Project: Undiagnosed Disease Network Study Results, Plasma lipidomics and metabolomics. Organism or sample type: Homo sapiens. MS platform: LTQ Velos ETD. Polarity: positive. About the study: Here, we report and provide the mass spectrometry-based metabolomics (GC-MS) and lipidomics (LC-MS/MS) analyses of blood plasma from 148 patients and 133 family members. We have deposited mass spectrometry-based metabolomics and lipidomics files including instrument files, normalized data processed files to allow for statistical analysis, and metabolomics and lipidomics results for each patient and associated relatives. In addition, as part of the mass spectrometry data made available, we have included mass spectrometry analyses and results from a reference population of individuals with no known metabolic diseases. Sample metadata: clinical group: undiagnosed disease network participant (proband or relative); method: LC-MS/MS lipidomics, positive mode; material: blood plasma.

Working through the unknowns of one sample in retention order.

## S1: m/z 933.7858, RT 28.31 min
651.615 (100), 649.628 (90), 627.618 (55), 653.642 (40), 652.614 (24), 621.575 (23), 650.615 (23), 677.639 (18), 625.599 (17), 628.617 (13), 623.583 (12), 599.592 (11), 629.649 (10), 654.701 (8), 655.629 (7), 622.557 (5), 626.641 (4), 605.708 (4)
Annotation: The ion is C59H106NaO6+. Another ion of the same compound would help confirm this.

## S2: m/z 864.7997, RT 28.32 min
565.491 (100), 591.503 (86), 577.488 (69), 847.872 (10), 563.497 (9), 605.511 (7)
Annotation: Tentative composition C54H106NO6+. Much of the strong signal is not assigned to this ion.

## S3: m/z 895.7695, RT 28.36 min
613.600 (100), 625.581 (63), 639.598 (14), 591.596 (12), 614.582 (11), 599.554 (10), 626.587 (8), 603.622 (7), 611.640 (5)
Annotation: The ion is C56H104NaO6+. This scan alone may not settle the call.
